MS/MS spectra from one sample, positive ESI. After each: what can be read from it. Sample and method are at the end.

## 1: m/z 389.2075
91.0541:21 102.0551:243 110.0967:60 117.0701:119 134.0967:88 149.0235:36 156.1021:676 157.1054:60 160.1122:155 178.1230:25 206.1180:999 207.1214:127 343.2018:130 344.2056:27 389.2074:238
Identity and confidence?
[M+H]+ of C21H28N2O5; probably CC(NC(CCc1ccccc1)C(=O)O)C(=O)N1C(C(=O)O)CC2CCCC21 or a near isomer. Class: Carboxylic acids and derivatives. (p = 0.72). RT = 3.0 min.
Peak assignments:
- 102.0551 C4H8NO2+
- 110.0967 C7H12N+
- 117.0701 C9H9+
- 134.0967 C9H12N+
- 156.1021 C8H14NO2+
- 160.1122 C11H14N+
- 206.1180 C12H16NO2+
- 343.2018 C20H27N2O3+ loss of CH2O2
- 389.2074 C21H29N2O5+ (precursor)
Ranked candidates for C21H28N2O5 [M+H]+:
- CC(NC(CCc1ccccc1)C(=O)O)C(=O)N1C(C(=O)O)CC2CCCC21 0.72
- zabiciprilat, CC(NC(CCc1ccccc1)C(=O)O)C(=O)N1C2CCC(CC2)C1C(=O)O 0.10
- none of these 0.18

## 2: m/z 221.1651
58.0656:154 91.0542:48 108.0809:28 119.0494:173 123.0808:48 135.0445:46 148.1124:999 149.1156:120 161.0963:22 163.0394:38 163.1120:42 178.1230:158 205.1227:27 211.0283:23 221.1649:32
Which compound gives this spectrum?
C13H21N2O+; most likely C13H20N2O as [M+H]+. No structure assigned. (p = 0.72). RT = 3.0 min.
Peak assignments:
- 58.0656 C3H8N+
- 91.0542 C7H7+
- 119.0494 C8H7O+
- 123.0808 C8H11O+ loss of C5H10N2
- 148.1124 C10H14N+ loss of C3H7NO
- 163.1120 C11H15O+ loss of C2H6N2
- 178.1230 C11H16NO+ loss of C2H5N
- 221.1649 C13H21N2O+ (precursor)

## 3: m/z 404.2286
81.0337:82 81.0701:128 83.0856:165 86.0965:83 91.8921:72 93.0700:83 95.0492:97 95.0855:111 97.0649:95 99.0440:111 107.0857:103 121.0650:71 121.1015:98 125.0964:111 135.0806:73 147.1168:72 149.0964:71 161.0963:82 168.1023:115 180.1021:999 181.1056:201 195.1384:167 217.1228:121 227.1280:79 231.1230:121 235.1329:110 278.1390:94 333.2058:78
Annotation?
The ion is C19H34NO8+. A better scan would help confirm this. (p = 0.96). RT = 3.6 min.
Peak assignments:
- 81.0337 C5H5O+
- 81.0701 C6H9+
- 83.0856 C6H11+
- 93.0700 C7H9+
- 95.0492 C6H7O+
- 95.0855 C7H11+
- 97.0649 C6H9O+
- 99.0440 C5H7O2+
- 107.0857 C8H11+
- 121.0650 C8H9O+
- 121.1015 C9H13+
- 125.0964 C8H13O+
- 135.0806 C9H11O+
- 147.1168 C11H15+
- 149.0964 C10H13O+
- 161.0963 C11H13O+
- 168.1023 C9H14NO2+
- 180.1021 C10H14NO2+
- 195.1384 C12H19O2+
- 217.1228 C14H17O2+
- 227.1280 C12H19O4+
- 231.1230 C11H19O5+

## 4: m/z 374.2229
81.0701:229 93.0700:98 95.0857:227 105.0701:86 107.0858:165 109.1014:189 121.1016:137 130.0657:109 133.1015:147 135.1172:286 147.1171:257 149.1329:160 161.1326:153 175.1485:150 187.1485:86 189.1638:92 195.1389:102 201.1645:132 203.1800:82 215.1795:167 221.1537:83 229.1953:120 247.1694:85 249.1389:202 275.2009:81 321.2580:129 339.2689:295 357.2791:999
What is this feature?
C24H28N3O+; most likely C24H27N3O as [M+H]+. No structure assigned. A better scan would help confirm this. (p = 0.72). RT = 5.0 min.
Peak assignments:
- 81.0701 C6H9+
- 93.0700 C7H9+
- 95.0857 C7H11+
- 105.0701 C8H9+
- 107.0858 C8H11+
- 109.1014 C8H13+
- 121.1016 C9H13+
- 130.0657 C9H8N+
- 133.1015 C10H13+
- 135.1172 C10H15+
- 147.1171 C11H15+
- 149.1329 C11H17+
- 161.1326 C12H17+
- 175.1485 C13H19+
- 187.1485 C14H19+
- 189.1638 C14H21+
- 201.1645 C15H21+
- 203.1800 C15H23+
- 215.1795 C16H23+
- 249.1389 C17H17N2+

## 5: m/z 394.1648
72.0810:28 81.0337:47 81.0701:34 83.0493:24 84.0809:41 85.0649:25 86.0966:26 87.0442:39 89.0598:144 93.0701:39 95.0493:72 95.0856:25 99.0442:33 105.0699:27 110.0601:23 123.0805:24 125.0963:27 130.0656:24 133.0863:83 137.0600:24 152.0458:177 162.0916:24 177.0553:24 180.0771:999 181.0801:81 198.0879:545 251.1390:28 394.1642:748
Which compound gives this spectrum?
Tentative composition C21H25NNaO5+. This ion alone may not settle the call. RT = 2.9 min

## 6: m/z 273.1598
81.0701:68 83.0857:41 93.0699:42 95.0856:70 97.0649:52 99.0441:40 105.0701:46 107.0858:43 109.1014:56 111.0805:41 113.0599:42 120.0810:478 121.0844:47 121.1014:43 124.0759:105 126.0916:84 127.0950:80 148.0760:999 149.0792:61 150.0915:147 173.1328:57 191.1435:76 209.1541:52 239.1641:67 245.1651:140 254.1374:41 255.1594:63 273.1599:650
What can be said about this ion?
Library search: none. Ranked ion formulas (unconfirmed): C16H21N2O2+, score 0.35. Neutral losses: CO to 245.1651. By mass alone: 173.1328 C13H17+, 150.0915 C9H12NO+, 126.0916 C7H12NO+, 124.0759 C7H10NO+, 120.0810 C8H10N+, 109.1014 C8H13+, 97.0649 C6H9O+, 95.0856 C7H11+, 81.0701 C6H9+. Often a marker: 120.0810 (phenylalanine immonium); isomers are possible. RT = 3.6 min

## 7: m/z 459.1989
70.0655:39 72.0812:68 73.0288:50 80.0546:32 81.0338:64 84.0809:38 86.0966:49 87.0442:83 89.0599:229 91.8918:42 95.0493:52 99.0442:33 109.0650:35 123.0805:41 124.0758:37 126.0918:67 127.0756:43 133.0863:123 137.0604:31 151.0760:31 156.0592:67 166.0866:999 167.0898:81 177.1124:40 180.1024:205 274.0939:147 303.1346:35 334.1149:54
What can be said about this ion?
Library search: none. Ranked ion formulas (unconfirmed): C20H31N2O10+, score 0.18. By mass alone: 133.0863 C6H13O3+, 126.0918 C7H12NO+, 95.0493 C6H7O+, 89.0599 C4H9O2+, 87.0442 C4H7O2+, 81.0338 C5H5O+, 72.0812 C4H10N+. Often a marker: 89.0599 (polyethylene glycol unit); isomers are possible. RT = 3.0 min

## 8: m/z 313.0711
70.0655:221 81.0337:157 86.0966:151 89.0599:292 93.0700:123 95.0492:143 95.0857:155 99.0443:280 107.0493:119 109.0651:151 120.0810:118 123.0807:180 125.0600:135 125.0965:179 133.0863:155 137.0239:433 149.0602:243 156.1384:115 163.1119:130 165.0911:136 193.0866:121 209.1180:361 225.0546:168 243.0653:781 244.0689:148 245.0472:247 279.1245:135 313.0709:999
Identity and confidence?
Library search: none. No confident formula. By mass alone: 133.0863 C6H13O3+, 125.0600 C7H9O2+, 120.0810 C8H10N+, 109.0651 C7H9O+, 107.0493 C7H7O+, 99.0443 C5H7O2+, 95.0857 C7H11+, 95.0492 C6H7O+, 93.0700 C7H9+, 89.0599 C4H9O2+, 86.0966 C5H12N+, 81.0337 C5H5O+, 70.0655 C4H8N+. Often a marker: 133.0863 (polyethylene glycol unit), 120.0810 (phenylalanine immonium), 89.0599 (polyethylene glycol unit); isomers are possible. RT = 2.8 min

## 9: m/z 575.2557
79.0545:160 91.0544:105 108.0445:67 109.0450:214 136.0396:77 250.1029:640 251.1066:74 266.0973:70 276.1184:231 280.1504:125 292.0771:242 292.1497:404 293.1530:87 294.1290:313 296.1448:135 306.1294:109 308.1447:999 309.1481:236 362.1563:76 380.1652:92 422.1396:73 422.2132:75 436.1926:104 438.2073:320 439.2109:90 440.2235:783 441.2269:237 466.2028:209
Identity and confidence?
C33H36FN2O6+; most likely C33H35FN2O6 as [M+H]+. No structure assigned. Class: Pyrroles. (p = 0.99). RT = 4.8 min.
Peak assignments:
- 79.0545 C6H7+
- 91.0544 C7H7+
- 108.0445 C6H6NO+
- 109.0450 C7H6F+
- 136.0396 C7H6NO2+
- 250.1029 C17H13FN+
- 276.1184 C19H15FN+
- 280.1504 C19H19FN+
- 292.1497 C20H19FN+
- 422.1396 C24H21FNO5+
Ranked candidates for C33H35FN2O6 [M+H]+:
- ortho-Hydroxyatorvastatin, CC(C)c1c(C(=O)Nc2ccccc2O)c(-c2ccccc2)c(-c2ccc(F)cc2)n1CCC(O)CC(O)CC(=O)O 0.27
- para-Hydroxyatorvastatin, CC(C)c1c(C(=O)Nc2ccc(O)cc2)c(-c2ccccc2)c(-c2ccc(F)cc2)n1CCC(O)CC(O)CC(=O)O 0.17
- none of these 0.56

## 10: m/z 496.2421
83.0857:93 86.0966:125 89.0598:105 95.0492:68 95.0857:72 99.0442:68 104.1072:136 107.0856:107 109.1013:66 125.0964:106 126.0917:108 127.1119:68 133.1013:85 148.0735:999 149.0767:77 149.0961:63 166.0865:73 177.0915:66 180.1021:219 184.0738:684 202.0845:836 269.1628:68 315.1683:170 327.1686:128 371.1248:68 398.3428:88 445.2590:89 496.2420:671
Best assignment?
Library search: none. Ranked ion formulas (unconfirmed): C25H35N3NaO6+, score 0.10. By mass alone: 133.1013 C10H13+, 127.1119 C8H15O+, 126.0917 C7H12NO+, 125.0964 C8H13O+, 109.1013 C8H13+, 107.0856 C8H11+, 104.1072 C5H14NO+, 99.0442 C5H7O2+, 95.0857 C7H11+, 95.0492 C6H7O+, 89.0598 C4H9O2+, 86.0966 C5H12N+, 83.0857 C6H11+. RT = 3.5 min

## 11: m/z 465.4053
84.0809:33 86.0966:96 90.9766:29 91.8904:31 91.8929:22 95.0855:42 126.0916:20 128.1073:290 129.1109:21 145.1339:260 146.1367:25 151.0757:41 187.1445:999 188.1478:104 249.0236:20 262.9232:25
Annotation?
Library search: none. Ranked ion formulas (unconfirmed): C28H53N2O3+, score 0.57. If right, neutral C28H52N2O3, [M+H]+. Under C28H53N2O3+: fragments: 187.1445 C9H19N2O2+, 151.0757 C9H11O2+, 145.1339 C7H17N2O+, 128.1073 C7H14NO+, 95.0855 C7H11+, 86.0966 C5H12N+. RT = 5.2 min

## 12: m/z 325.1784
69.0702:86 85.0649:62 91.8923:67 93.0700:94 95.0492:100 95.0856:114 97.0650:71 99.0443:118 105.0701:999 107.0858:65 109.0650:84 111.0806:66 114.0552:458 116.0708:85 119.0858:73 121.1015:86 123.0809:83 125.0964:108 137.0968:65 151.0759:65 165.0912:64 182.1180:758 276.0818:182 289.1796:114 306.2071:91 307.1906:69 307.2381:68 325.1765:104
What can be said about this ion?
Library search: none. No confident formula. By mass alone: 137.0968 C9H13O+, 125.0964 C8H13O+, 123.0809 C8H11O+, 121.1015 C9H13+, 119.0858 C9H11+, 116.0708 C5H10NO2+, 114.0552 C5H8NO2+, 111.0806 C7H11O+, 109.0650 C7H9O+, 107.0858 C8H11+, 105.0701 C8H9+, 99.0443 C5H7O2+, 97.0650 C6H9O+, 95.0856 C7H11+, 95.0492 C6H7O+, 93.0700 C7H9+, 85.0649 C5H9O+, 69.0702 C5H9+. RT = 3.4 min

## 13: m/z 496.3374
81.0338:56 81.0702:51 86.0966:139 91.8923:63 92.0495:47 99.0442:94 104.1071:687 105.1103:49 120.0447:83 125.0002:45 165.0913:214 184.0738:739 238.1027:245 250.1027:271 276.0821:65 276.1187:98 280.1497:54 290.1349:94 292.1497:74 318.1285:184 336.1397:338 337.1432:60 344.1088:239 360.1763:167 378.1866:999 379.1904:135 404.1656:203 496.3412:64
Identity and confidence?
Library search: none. No confident formula. By mass alone: 104.1071 C5H14NO+, 99.0442 C5H7O2+, 86.0966 C5H12N+, 81.0702 C6H9+, 81.0338 C5H5O+. Often a marker: 104.1071 (choline); isomers are possible. RT = 5.4 min

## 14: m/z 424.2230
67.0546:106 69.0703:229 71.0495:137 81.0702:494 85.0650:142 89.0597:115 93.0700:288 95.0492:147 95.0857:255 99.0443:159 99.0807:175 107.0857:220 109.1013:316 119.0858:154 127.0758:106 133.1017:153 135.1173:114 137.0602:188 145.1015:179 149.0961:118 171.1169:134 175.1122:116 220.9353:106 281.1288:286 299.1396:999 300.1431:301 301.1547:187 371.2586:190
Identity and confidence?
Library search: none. Ranked ion formulas (unconfirmed): C24H30N3O4+, score 0.57. If right, neutral C24H29N3O4, [M+H]+. Under C24H30N3O4+: assigned ions: 301.1547 C17H21N2O3+, 299.1396 C17H19N2O3+, 281.1288 C17H17N2O2+, 175.1122 C12H15O+, 171.1169 C13H15+, 149.0961 C10H13O+, 145.1015 C11H13+, 137.0602 C8H9O2+, 135.1173 C10H15+, 133.1017 C10H13+, 127.0758 C7H11O2+, 119.0858 C9H11+, 109.1013 C8H13+, 107.0857 C8H11+, 99.0807 C6H11O+, 99.0443 C5H7O2+, 95.0857 C7H11+, 95.0492 C6H7O+, 93.0700 C7H9+, 85.0650 C5H9O+, 81.0702 C6H9+, 71.0495 C4H7O+, 69.0703 C5H9+, 67.0546 C5H7+. RT = 4.0 min

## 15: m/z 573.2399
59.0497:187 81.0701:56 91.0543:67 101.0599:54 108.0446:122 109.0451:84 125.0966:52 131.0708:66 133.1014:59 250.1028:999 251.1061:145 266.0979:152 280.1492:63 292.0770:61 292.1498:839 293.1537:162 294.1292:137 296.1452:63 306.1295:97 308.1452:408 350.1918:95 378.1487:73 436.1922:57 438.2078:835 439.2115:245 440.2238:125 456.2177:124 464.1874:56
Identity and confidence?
C33H34FN2O6+; most likely C33H33FN2O6 as [M+H]+. No structure assigned. Class: Pyrroles. (p = 0.84). RT = 4.3 min.
Peak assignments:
- 59.0497 C3H7O+
- 81.0701 C6H9+
- 91.0543 C7H7+
- 101.0599 C5H9O2+
- 108.0446 C6H6NO+
- 109.0451 C7H6F+
- 125.0966 C8H13O+
- 131.0708 C6H11O3+
- 133.1014 C10H13+
- 250.1028 C17H13FN+
- 280.1492 C19H19FN+
- 292.1498 C20H19FN+
- 378.1487 C26H20NO2+

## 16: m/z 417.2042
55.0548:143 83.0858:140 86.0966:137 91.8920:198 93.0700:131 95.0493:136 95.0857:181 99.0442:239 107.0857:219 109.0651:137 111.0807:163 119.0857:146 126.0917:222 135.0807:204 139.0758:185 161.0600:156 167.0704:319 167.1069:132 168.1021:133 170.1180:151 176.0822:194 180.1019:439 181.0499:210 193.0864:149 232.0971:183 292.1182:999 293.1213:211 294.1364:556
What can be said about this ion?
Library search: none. No confident formula. By mass alone: 170.1180 C9H16NO2+, 135.0807 C9H11O+, 126.0917 C7H12NO+, 119.0857 C9H11+, 111.0807 C7H11O+, 109.0651 C7H9O+, 107.0857 C8H11+, 99.0442 C5H7O2+, 95.0857 C7H11+, 95.0493 C6H7O+, 93.0700 C7H9+, 86.0966 C5H12N+, 83.0858 C6H11+, 55.0548 C4H7+. RT = 3.5 min

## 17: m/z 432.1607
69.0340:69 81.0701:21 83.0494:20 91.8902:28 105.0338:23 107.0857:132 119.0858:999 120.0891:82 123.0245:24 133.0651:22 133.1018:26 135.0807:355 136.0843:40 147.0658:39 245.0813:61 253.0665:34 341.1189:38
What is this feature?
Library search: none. Ranked ion formulas (unconfirmed): C17H26N3O10+, score 0.11. By mass alone: 135.0807 C9H11O+, 119.0858 C9H11+, 107.0857 C8H11+, 69.0340 C4H5O+. RT = 5.0 min

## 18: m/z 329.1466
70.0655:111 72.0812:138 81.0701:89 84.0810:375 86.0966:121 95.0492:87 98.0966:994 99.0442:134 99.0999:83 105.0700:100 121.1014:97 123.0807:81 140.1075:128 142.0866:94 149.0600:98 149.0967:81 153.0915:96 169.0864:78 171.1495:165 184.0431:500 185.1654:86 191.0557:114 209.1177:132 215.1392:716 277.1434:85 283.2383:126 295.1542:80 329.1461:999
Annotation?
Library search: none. No confident formula. By mass alone: 171.1495 C9H19N2O+, 149.0967 C10H13O+, 142.0866 C7H12NO2+, 140.1075 C8H14NO+, 123.0807 C8H11O+, 121.1014 C9H13+, 105.0700 C8H9+, 99.0442 C5H7O2+, 98.0966 C6H12N+, 95.0492 C6H7O+, 86.0966 C5H12N+, 84.0810 C5H10N+, 81.0701 C6H9+, 72.0812 C4H10N+, 70.0655 C4H8N+. Often a marker: 84.0810 (lysine or pipecolate immonium); isomers are possible. RT = 2.9 min

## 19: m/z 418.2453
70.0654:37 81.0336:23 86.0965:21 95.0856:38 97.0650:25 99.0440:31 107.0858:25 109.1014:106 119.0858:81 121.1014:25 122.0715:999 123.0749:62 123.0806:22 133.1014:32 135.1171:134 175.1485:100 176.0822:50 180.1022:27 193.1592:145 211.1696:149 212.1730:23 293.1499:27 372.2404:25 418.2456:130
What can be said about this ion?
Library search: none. Ranked ion formulas (unconfirmed): C21H32N5O4+, score 0.59. If right, neutral C21H31N5O4, [M+H]+. Under C21H32N5O4+: peaks explained: 211.1696 C13H23O2+, 193.1592 C13H21O+, 176.0822 C9H10N3O+, 175.1485 C13H19+, 135.1171 C10H15+, 122.0715 C6H8N3+, 119.0858 C9H11+, 109.1014 C8H13+. RT = 3.0 min

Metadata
Species: Homo sapiens
Mass spectrometer: Q Exactive
Study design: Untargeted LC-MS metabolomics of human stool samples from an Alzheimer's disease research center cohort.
Run details: material: stool
Title: U19 Stanford ADRC Samples
